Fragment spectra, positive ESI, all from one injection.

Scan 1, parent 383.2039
> 383.2033:100 = C18H32NaO7+ (precursor)
> 226.0452:5
> 311.1479:2
> 365.2447:2
> 197.0776:2 = C8H14NaO4+
> 273.0241:2
Ion formula probably C18H32NaO7+. Confidence 0.51. Retention time: 3.4 min.
Ranked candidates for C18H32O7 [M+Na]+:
Tributyl citrate, CCCCOC(=O)CC(O)(CC(=O)OCCCC)C(=O)OCCCC (0.11)
none of these (0.89)

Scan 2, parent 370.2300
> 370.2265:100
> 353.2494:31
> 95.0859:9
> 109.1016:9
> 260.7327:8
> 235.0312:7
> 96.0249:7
By mass alone: 109.1016 C8H13+, 95.0859 C7H11+. Formula: undetermined. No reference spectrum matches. Retention time: 3.4 min.

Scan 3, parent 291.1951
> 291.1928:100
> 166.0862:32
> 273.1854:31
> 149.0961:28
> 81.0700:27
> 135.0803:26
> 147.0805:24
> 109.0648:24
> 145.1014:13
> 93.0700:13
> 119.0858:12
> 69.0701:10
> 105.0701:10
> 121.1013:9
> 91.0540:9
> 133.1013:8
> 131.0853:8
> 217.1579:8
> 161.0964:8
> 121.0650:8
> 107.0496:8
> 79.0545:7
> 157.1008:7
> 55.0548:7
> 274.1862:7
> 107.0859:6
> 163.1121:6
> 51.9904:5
Losses from the precursor: H2O to 273.1854. By mass alone: 163.1121 C11H15O+, 157.1008 C12H13+, 149.0961 C10H13O+, 145.1014 C11H13+, 135.0803 C9H11O+, 133.1013 C10H13+, 131.0853 C10H11+, 121.1013 C9H13+, 121.0650 C8H9O+, 119.0858 C9H11+, 109.0648 C7H9O+, 107.0859 C8H11+, 107.0496 C7H7O+, 105.0701 C8H9+, 93.0700 C7H9+, 91.0540 C7H7+, 81.0700 C6H9+, 79.0545 C6H7+, 69.0701 C5H9+, 55.0548 C4H7+. Formula: undetermined. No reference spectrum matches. Retention time: 3.5 min.

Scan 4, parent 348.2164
> 348.2168:100 = C20H30NO4+ (precursor)
> 230.1541:36 = C15H20NO+
> 101.0597:10 = C5H9O2+
> 248.1650:10 = C15H22NO2+
> 55.0548:9 = C4H7+
> 83.0494:4 = C5H7O+
> 202.1580:2
> 231.1578:2
> 105.0699:2 = C8H9+
> 295.0980:2
> 95.0859:1
> 173.1327:1
> 171.1165:1
> 81.0699:1
> 267.2085:1
> 167.8300:1
> 72.0283:1
> 73.9877:1
> 53.0729:1
Ion formula probably C20H30NO4+. Confidence 0.89. Retention time: 3.5 min.
Ranked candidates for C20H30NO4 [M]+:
O=C(O)CCCCCCCC=Cc1cccc[n+]1CCCCC(=O)O (in silico) (0.13)
O=C(O)CCCCCCCC=Cc1ccc[n+](CCCCC(=O)O)c1 (in silico) (0.04)
none of these (0.83)

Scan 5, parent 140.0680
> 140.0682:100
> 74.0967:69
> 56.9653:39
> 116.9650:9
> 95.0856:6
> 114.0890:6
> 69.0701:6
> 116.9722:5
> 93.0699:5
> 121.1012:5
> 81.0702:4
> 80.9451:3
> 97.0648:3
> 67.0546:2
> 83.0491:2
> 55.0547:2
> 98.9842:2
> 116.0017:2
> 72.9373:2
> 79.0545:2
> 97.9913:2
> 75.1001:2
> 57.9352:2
Ion formula probably C5H11NNaO2+. The call may need more than this one scan. Retention time: 3.6 min.

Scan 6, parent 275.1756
> 150.0914:100 = C9H12NO+
> 275.1746:14 = C16H23N2O2+ (precursor)
> 83.0858:12 = C6H11+
> 147.1163:10 = C11H15+
> 126.0914:10 = C7H12NO+
> 108.0808:7 = C7H10N+
> 119.0858:7 = C9H11+
> 151.0951:4
> 233.1645:4 = C14H21N2O+ (C2H2O lost)
> 105.0700:4 = C8H9+
> 133.1010:4
> 55.0546:4
> 81.0701:3
> 145.1017:3
> 257.1901:2
> 95.0858:2
> 140.9906:2
> 106.9689:2
> 91.0543:2
> 159.1171:2
> 85.9192:2
C16H23N2O2+; most likely C16H22N2O2 as [M+H]+. No structure assigned. Confidence 0.71. Retention time: 3.7 min.

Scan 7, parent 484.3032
> 484.3019:100 = C24H42N3O7+ (precursor)
> 110.0712:50 = C5H8N3+
> 156.0771:46 = C6H10N3O2+
> 359.1960:10
> 438.2946:8 = C23H40N3O5+ (CH2O2 lost)
> 309.2178:5 = C17H29N2O3+
> 291.3140:5
> 65.9409:4
> 66.9223:4
> 52.9762:3
C24H42N3O7+; most likely C24H41N3O7 as [M+H]+. No structure assigned. Class: Carboxylic acids and derivatives. Confidence 0.80. Retention time: 3.7 min.
Ranked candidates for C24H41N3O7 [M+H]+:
CC(CCCCCCCCCC(=O)NC(Cc1cnc[nH]1)C(=O)O)OC1OC(C)C(O)CC1O (in silico) (0.11)
none of these (0.89)

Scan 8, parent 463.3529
> 446.3259:100 = C27H44NO4+ (NH3 lost)
> 463.3553:61 = C27H47N2O4+ (precursor)
> 112.0761:40 = C6H10NO+
> 447.3308:13
> 257.2998:7
> 252.8923:7
> 434.0095:6
> 269.1915:6
Ion formula probably C27H47N2O4+. Confidence 0.82. Retention time: 3.7 min.

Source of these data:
Species: Rattus norvegicus
Mass spectrometer: Q Exactive
Preparation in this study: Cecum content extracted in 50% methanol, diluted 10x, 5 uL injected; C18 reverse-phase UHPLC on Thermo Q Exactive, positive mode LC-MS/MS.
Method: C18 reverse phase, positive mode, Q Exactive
Setting: site MI
Extract: 50% MeOH
Material: cecum
Title: CMI - SEED - Cecum Metabolomics
